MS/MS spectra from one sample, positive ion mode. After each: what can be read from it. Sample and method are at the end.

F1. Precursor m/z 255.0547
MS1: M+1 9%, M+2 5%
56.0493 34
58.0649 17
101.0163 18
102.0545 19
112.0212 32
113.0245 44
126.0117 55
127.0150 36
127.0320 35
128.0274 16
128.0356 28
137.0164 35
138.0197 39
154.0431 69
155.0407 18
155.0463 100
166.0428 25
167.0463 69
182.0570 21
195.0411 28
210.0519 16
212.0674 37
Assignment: C9H11N4O3S+; most likely C9H10N4O3S as [M+H]+. No structure assigned. This scan alone may not settle the call. Confidence 0.92. It comes off at 5.8 min. Energy setting: 35.
Peak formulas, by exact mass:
  m/z 56.0493 C3H6N+
  m/z 58.0649 C3H8N+
  m/z 101.0163 C3H5N2S+
  m/z 102.0545 C4H8NO2+
  m/z 112.0212 C5H6NS+
  m/z 126.0117 C4H4N3S+
  m/z 127.0320 C5H7N2S+
  m/z 128.0274 C4H6N3S+
  m/z 137.0164 C6H5N2S+
  m/z 154.0431 C6H8N3S+
  m/z 166.0428 C7H8N3S+ (C2H3NO3 lost)

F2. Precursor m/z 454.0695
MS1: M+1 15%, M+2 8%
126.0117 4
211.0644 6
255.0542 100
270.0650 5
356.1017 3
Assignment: Best ion formula, uncertain: C13H20N5O9S2+. Confidence 0.61. It comes off at 5.8 min. Energy setting: 35.
Candidates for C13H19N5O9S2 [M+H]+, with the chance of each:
  SQ 26, CC(NS(=O)(=O)O)C(NC(=O)C(=NOC(C)(C)C(=O)O)c1csc(N)n1)C(=O)O: 49%
  none of these: 51%
Peak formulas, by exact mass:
  m/z 211.0644 C8H11N4OS+
  m/z 255.0542 C9H11N4O3S+
  m/z 270.0650 C9H12N5O3S+

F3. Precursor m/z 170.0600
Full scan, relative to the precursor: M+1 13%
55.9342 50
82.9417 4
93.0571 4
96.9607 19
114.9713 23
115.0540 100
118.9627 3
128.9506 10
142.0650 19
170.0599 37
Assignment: Composition C11H8NO+; not identified further. Confidence 0.96. It comes off at 5.8 min. Energy setting: 35.
Candidates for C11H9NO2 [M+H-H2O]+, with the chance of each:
  Indoleacrylic acid, O=C(O)C=Cc1c[nH]c2ccccc12: 23%
  none of these: 77%
Peak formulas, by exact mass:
  m/z 115.0540 C9H7+ (C2HNO lost)
  m/z 142.0650 C10H8N+ (CO lost)
  m/z 170.0599 C11H8NO+ precursor

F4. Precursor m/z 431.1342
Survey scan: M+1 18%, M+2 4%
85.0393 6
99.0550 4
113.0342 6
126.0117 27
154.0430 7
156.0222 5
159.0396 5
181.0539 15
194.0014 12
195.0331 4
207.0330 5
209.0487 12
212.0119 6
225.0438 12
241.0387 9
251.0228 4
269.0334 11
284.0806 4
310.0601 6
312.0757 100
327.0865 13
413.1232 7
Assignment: No confident formula. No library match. It comes off at 5.8 min. Energy setting: 35.

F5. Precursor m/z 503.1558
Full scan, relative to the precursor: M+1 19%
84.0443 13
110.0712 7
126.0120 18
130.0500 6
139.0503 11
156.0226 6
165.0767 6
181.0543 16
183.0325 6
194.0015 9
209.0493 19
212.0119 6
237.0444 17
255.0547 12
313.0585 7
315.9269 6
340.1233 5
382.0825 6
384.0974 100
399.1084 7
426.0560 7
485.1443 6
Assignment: No confident formula. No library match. It comes off at 5.9 min. Energy setting: 35.

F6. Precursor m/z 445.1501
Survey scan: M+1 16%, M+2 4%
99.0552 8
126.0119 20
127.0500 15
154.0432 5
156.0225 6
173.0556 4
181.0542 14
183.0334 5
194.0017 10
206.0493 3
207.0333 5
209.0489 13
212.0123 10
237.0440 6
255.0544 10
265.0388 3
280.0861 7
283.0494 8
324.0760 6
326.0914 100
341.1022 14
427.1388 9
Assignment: No confident formula. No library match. It comes off at 6.0 min. Energy setting: 35.

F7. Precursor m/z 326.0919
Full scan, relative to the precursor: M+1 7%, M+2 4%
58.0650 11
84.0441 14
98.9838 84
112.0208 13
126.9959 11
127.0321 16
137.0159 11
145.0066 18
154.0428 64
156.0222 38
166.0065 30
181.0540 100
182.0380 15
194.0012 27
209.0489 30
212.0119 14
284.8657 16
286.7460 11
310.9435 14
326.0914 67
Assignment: No confident formula. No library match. It comes off at 6.1 min. Energy setting: 35.

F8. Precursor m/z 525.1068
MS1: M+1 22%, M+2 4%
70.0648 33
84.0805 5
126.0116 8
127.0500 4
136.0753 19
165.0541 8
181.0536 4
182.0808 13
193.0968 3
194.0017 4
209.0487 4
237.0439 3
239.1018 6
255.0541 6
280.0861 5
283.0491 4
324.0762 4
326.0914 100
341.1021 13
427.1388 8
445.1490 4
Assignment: No confident formula. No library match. It comes off at 6.1 min. Energy setting: 35.

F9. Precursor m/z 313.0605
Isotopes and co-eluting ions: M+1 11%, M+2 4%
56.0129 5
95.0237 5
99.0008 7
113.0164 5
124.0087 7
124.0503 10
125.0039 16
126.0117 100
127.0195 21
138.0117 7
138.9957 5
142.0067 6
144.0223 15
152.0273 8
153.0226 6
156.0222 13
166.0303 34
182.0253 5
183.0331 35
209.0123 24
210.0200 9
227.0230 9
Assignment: Tentative formulas, best first: C11H13N4O5S+ 0.55. If right, neutral C11H12N4O5S, [M+H]+. Assuming C11H13N4O5S+: fragment formulas: 227.0230 C7H7N4O3S+, 209.0123 C7H5N4O2S+, 183.0331 C6H7N4OS+, 156.0222 C5H6N3OS+, 153.0226 C5H5N4S+, 152.0273 C6H6N3S+, 144.0223 C4H6N3OS+, 142.0067 C4H4N3OS+, 138.9957 C5H3N2OS+, 138.0117 C5H4N3S+, 126.0117 C4H4N3S+, 124.0503 C5H6N3O+, 113.0164 C4H5N2S+, 99.0008 C3H3N2S+, 95.0237 C4H3N2O+, 56.0129 C2H2NO+. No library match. It comes off at 6.2 min. Energy setting: 35.

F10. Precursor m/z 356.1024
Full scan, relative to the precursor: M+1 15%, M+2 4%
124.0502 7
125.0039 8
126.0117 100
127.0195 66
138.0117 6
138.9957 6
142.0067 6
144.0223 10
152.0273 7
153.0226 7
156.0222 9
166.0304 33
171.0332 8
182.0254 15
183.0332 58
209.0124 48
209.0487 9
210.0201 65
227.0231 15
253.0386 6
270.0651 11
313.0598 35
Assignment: Tentatively CC1NC(=O)C1NC(=O)C(=NOC(C)(C)C(=O)O)c1csc(N)n1 (C13H17N5O5S, [M+H]+). Class: Lactams. Confidence 0.68. It comes off at 6.2 min. Energy setting: 35.
Candidates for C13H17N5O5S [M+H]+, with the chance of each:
  CC1NC(=O)C1NC(=O)C(=NOC(C)(C)C(=O)O)c1csc(N)n1: 68%
  none of these: 32%
Peak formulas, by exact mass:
  m/z 124.0502 C5H6N3O+
  m/z 126.0117 C4H4N3S+
  m/z 127.0195 C4H5N3S+•
  m/z 138.0117 C5H4N3S+
  m/z 138.9957 C5H3N2OS+
  m/z 142.0067 C4H4N3OS+
  m/z 144.0223 C4H6N3OS+
  m/z 152.0273 C6H6N3S+
  m/z 153.0226 C5H5N4S+
  m/z 156.0222 C5H6N3OS+
  m/z 166.0304 C6H6N4S+•
  m/z 171.0332 C5H7N4OS+
  m/z 182.0254 C6H6N4OS+•
  m/z 183.0332 C6H7N4OS+
  m/z 209.0124 C7H5N4O2S+
  m/z 209.0487 C8H9N4OS+
  m/z 210.0201 C7H6N4O2S+•
  m/z 227.0231 C7H7N4O3S+
  m/z 253.0386 C9H9N4O3S+
  m/z 270.0651 C9H12N5O3S+ (C4H6O2 lost)
  m/z 313.0598 C11H13N4O5S+ (C2H5N lost)

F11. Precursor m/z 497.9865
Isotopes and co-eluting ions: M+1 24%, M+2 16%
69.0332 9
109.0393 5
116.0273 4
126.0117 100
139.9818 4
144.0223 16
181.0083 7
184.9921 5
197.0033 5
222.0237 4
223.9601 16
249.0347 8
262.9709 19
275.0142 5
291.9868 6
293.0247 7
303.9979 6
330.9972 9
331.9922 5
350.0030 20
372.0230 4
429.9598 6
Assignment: No confident formula. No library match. It comes off at 6.2 min. Energy setting: 35.

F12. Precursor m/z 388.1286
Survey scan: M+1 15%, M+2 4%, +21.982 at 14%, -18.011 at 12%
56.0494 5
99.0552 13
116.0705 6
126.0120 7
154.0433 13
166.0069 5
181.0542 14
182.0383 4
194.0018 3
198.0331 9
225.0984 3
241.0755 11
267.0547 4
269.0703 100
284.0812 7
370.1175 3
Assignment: C14H22N5O6S+; most likely C14H21N5O6S as [M+H]+. No structure assigned. Confidence 0.80. It comes off at 6.3 min. Energy setting: 35.
Peak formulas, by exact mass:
  m/z 56.0494 C3H6N+
  m/z 99.0552 C4H7N2O+
  m/z 116.0705 C5H10NO2+
  m/z 126.0120 C4H4N3S+
  m/z 154.0433 C6H8N3S+
  m/z 166.0069 C6H4N3OS+
  m/z 181.0542 C7H9N4S+
  m/z 182.0383 C7H8N3OS+
  m/z 198.0331 C7H8N3O2S+
  m/z 241.0755 C9H13N4O2S+
  m/z 267.0547 C10H11N4O3S+
  m/z 269.0703 C10H13N4O3S+
  m/z 284.0812 C10H14N5O3S+

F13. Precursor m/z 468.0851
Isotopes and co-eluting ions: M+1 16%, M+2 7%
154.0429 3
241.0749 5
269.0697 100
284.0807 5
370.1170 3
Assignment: Tentative formulas, best first: C23H19FN3O3S2+ 0.40. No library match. It comes off at 6.3 min. Energy setting: 35.

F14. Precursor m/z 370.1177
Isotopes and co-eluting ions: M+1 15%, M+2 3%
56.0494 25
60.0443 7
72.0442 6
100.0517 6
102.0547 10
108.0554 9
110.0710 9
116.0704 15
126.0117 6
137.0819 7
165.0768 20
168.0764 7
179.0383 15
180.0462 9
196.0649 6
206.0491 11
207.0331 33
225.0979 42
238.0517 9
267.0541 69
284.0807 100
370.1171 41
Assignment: C14H20N5O5S+; most likely C14H21N5O6S as [M+H-H2O]+. No structure assigned. This ion alone may not settle the call. Confidence 0.71. It comes off at 6.3 min. Energy setting: 35.
Peak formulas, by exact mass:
  m/z 56.0494 C3H6N+
  m/z 60.0443 C2H6NO+
  m/z 72.0442 C3H6NO+
  m/z 102.0547 C4H8NO2+
  m/z 108.0554 C5H6N3+
  m/z 110.0710 C5H8N3+
  m/z 116.0704 C5H10NO2+
  m/z 126.0117 C4H4N3S+
  m/z 137.0819 C6H9N4+
  m/z 165.0768 C7H9N4O+
  m/z 168.0764 C7H10N3O2+
  m/z 179.0383 C7H7N4S+
  m/z 196.0649 C7H10N5S+
  m/z 206.0491 C8H8N5S+
  m/z 207.0331 C8H7N4OS+
  m/z 225.0979 C9H13N4O3+
  m/z 238.0517 C11H12NO3S+
  m/z 267.0541 C10H11N4O3S+
  m/z 284.0807 C10H14N5O3S+ (C4H6O2 lost)
  m/z 370.1171 C14H20N5O5S+ precursor

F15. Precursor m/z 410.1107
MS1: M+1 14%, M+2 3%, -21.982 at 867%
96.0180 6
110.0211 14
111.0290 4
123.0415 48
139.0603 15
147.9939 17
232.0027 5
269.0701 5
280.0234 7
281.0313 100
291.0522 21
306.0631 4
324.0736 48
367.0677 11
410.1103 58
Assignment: C14H21N5NaO6S+; most likely C14H21N5O6S as [M+Na]+. No structure assigned. This ion alone may not settle the call. Confidence 0.75. It comes off at 6.3 min. Energy setting: 35.
Peak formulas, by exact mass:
  m/z 110.0211 C3H5NNaO2+
  m/z 123.0415 C5H8NaO2+
  m/z 147.9939 C4H3N3NaS+
  m/z 232.0027 C9H7NNaO3S+
  m/z 269.0701 C10H13N4O3S+
  m/z 280.0234 C10H11NNaO5S+
  m/z 281.0313 C8H10N4NaO4S+
  m/z 291.0522 C10H12N4NaO3S+
  m/z 306.0631 C10H13N5NaO3S+
  m/z 324.0736 C10H15N5NaO4S+ (C4H6O2 lost)
  m/z 367.0677 C12H16N4NaO6S+ (C2H5N lost)
  m/z 410.1103 C14H21N5NaO6S+ precursor

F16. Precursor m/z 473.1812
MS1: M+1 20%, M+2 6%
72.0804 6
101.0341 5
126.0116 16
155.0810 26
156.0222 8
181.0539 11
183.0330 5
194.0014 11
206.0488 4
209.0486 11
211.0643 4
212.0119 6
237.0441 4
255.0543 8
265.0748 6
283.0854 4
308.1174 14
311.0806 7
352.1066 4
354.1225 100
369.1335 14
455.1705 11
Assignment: Losses from the precursor: H2O to 455.1705. No confident formula. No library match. It comes off at 6.6 min. Energy setting: 35.

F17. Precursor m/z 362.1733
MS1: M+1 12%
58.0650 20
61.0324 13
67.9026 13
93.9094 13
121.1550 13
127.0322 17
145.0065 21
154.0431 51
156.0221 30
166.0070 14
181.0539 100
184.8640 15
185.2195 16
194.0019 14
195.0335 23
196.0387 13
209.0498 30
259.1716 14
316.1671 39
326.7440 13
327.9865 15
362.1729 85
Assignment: Losses from the precursor: CH2O2 to 316.1671. No confident formula. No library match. It comes off at 6.6 min. Energy setting: 35.

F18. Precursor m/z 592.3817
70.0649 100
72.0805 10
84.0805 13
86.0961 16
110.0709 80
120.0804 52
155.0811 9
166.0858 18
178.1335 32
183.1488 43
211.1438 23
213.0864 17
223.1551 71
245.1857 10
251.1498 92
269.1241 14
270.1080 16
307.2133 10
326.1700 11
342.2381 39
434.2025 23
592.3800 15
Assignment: [M+H]+ of C29H49N7O6; a weak lead is CCC(C)C(NC(=O)C1CCCN1C(=O)C(Cc1cnc[nH]1)NC(=O)C(CC(C)C)NC(=O)C(N)CC(C)C)C(=O)O or something close to it. Class: Polypeptides. Confidence 0.52. The spectrum may be mixed. It comes off at 6.7 min. Energy setting: 35.
Peak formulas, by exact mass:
  m/z 70.0649 C4H8N+
  m/z 72.0805 C4H10N+
  m/z 84.0805 C5H10N+
  m/z 86.0961 C5H12N+
  m/z 110.0709 C5H8N3+
  m/z 120.0804 C8H10N+
  m/z 155.0811 C7H11N2O2+
  m/z 166.0858 C9H12NO2+
  m/z 178.1335 C10H16N3+
  m/z 183.1488 C10H19N2O+
  m/z 211.1438 C11H19N2O2+
  m/z 213.0864 C9H13N2O4+
  m/z 223.1551 C11H19N4O+
  m/z 245.1857 C12H25N2O3+
  m/z 251.1498 C12H19N4O2+
  m/z 269.1241 C11H17N4O4+
  m/z 270.1080 C11H16N3O5+
  m/z 326.1700 C15H24N3O5+
  m/z 434.2025 C20H28N5O6+
  m/z 592.3800 C29H50N7O6+ precursor

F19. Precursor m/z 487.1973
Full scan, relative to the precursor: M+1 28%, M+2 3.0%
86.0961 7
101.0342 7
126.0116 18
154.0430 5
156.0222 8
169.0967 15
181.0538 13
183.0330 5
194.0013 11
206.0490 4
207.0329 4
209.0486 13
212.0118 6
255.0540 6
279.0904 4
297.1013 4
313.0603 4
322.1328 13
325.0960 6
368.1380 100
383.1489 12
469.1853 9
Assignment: No confident formula. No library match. It comes off at 7.0 min. Energy setting: 35.

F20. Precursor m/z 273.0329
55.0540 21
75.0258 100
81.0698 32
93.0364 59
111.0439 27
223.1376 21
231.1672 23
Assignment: No confident formula. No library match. It comes off at 7.3 min. Energy setting: 35.

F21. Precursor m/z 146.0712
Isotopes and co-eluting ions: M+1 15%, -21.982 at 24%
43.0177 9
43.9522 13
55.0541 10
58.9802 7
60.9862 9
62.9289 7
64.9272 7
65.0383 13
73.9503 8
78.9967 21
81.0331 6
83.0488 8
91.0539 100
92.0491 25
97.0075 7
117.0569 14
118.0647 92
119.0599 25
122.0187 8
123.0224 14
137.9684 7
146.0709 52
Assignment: Best ion formula, uncertain: C8H8N3+. Confidence 0.87. It comes off at 7.3 min. Energy setting: 35.
Peak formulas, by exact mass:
  m/z 65.0383 C5H5+ (C3H3N3 lost)
  m/z 91.0539 C7H7+ (CHN3 lost)
  m/z 92.0491 C6H6N+ (C2H2N2 lost)
  m/z 119.0599 C7H7N2+ (HCN lost)
  m/z 146.0709 C8H8N3+ precursor

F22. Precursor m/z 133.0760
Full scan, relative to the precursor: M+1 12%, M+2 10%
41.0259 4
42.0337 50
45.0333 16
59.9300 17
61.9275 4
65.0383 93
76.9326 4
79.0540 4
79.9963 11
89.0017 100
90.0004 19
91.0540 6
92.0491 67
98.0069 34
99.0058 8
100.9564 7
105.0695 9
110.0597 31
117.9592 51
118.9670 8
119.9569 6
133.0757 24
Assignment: Composition C8H9N2+; not identified further. Much of the strong signal is not assigned to this ion. It comes off at 7.3 min. Energy setting: 35.

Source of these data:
Organism: Homo sapiens
Mass spectrometer: Thermo Orbitrap Fusion Lumos Tribrid
Sample: method: reversed-phase positive; time: day 28 after CAR T infusion; clinical group: leukemia, long-term responder to CD19 CAR T therapy; material: bone marrow serum; treatment: CD19 CAR T cell therapy; outcome: Long-term responders
Study: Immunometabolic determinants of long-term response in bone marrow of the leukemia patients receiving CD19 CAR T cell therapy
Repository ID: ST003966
